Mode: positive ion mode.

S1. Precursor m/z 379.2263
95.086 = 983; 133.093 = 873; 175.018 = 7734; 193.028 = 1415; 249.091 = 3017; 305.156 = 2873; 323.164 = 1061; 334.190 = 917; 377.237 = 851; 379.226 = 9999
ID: Precursor loses C4H8 to 323.164. tR 5.8 min.

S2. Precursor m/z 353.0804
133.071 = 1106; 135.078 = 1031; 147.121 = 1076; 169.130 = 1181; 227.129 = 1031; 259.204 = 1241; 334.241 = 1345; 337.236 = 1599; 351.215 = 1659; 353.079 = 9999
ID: Tentative composition C18H18KO5+. The call may need more than this one scan. Some main peaks are unassigned, so the spectrum may be mixed. tR 5.5 min.

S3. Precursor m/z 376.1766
83.091 = 327; 95.084 = 518; 105.036 = 2292 <C7H5O+>; 149.062 = 9999 <C9H9O2+>; 150.063 = 2478; 172.124 = 319; 183.103 = 319; 224.087 = 314; 316.131 = 402; 359.185 = 341
ID: Tentative composition C20H26NO6+. This ion alone may not settle the call. tR 5.5 min.

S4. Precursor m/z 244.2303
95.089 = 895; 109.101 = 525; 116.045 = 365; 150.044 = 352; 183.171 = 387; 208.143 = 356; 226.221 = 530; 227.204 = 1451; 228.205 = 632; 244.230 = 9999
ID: Tentative composition C14H30NO2+. tR 5.4 min.

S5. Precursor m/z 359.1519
105.037 = 1499; 125.100 = 319; 149.063 = 9999 <C9H9O2+>; 150.067 = 1572; 163.077 = 1949 <C10H11O2+ (loss of C10H12O4)>; 164.084 = 654; 171.116 = 272; 198.112 = 310; 281.145 = 272; 283.169 = 276
ID: [M+H]+ of C20H22O6, probably Triethylene glycol dibenzoate, O=C(OCCOCCOCCOC(=O)c1ccccc1)c1ccccc1. tR 5.5 min.
Possible structures for C20H22O6 [M+H]+ (probability): Triethylene glycol dibenzoate, O=C(OCCOCCOCCOC(=O)c1ccccc1)c1ccccc1: 0.80 | other: 0.20

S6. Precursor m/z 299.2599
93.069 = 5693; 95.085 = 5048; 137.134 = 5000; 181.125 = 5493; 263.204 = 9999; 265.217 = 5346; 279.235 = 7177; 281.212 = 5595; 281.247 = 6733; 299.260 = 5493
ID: Ion formula C18H35O3+; adduct and structure open. tR 5.7 min.

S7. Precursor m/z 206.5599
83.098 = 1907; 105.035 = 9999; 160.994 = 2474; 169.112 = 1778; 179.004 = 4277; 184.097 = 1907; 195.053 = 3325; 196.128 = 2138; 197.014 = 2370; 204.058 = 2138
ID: No confident match or formula. tR 5.6 min.

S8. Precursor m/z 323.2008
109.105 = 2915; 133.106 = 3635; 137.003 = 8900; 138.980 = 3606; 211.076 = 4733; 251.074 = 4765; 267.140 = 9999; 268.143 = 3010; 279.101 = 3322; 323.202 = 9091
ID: Tentative composition C15H32O5P+. This scan alone may not settle the call. Some main peaks are unassigned, so the spectrum may be mixed. tR 5.9 min.

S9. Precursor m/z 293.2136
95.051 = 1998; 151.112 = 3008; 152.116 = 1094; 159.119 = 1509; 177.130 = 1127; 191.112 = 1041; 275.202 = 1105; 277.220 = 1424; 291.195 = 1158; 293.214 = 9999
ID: Tentative composition C18H29O3+. tR 5.7 min.

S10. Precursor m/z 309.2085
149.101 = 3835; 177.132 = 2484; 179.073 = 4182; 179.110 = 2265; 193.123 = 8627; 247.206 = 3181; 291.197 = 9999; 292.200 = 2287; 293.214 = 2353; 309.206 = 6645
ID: Ion formula C18H29O4+; adduct and structure open. tR 5.9 min.

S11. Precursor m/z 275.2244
95.089 = 2612; 109.104 = 3186; 123.118 = 1627 <C9H15+ (loss of C6H16O4)>; 165.167 = 1943 <C12H21+ (loss of C3H10O4)>; 183.177 = 9999 <C12H23O+ (loss of C3H8O3)>; 184.180 = 1604; 201.188 = 995 <C12H25O2+ (loss of C3H6O2)>; 239.200 = 1382; 257.215 = 6825 <C15H29O3+ (loss of H2O)>; 258.217 = 2295
ID: Tentatively the lipid MG 12:0 (C15H30O4, [M+H]+). This scan alone may not settle the call. tR 5.8 min.

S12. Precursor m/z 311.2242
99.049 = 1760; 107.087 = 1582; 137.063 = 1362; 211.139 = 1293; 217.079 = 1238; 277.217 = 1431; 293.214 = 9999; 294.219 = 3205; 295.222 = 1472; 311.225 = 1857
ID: Tentative composition C18H31O4+. tR 5.7 min.

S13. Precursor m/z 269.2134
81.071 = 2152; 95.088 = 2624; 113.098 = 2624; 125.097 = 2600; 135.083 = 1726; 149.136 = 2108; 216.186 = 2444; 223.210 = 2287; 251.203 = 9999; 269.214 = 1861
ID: Ion formula C16H29O3+; adduct and structure open. tR 5.8 min.

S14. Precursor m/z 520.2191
105.036 = 1093 <C7H5O+>; 125.100 = 661; 143.107 = 1052 <C8H15O2+>; 149.062 = 9999 <C9H9O2+>; 150.069 = 640; 193.088 = 895 <C11H13O3+>; 275.126 = 807; 293.105 = 3894 <C15H17O6+>; 337.128 = 984 <C17H21O7+ (loss of C9H13NO3)>; 520.219 = 1000 <C26H34NO10+ precursor>
ID: C26H34NO10+; most likely C26H30O10 as [M+NH4]+. No structure assigned. Likely class: Benzene and substituted derivatives. This scan alone may not settle the call. tR 5.6 min.
Possible structures for C26H30O10 [M+NH4]+ (probability): O=C(CCC(=O)OCCOCCOC(=O)c1ccccc1)OCCOCCOC(=O)c1ccccc1 (in silico): 0.19 | other: 0.81

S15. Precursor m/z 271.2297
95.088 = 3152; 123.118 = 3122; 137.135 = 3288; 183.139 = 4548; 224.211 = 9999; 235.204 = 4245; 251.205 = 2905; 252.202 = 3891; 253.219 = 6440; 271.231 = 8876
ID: Tentative composition C16H31O3+. This scan alone may not settle the call. Some main peaks are unassigned, so the spectrum may be mixed. tR 5.9 min.

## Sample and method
Sample origin: Homo sapiens
Instrument: maXis
Preparation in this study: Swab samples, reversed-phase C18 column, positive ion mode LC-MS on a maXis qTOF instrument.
Material: swab, ear
Method: C18 column, positive mode, maXis
Dataset: Surferbiome Morocco
Keywords: surferbiome, americangut
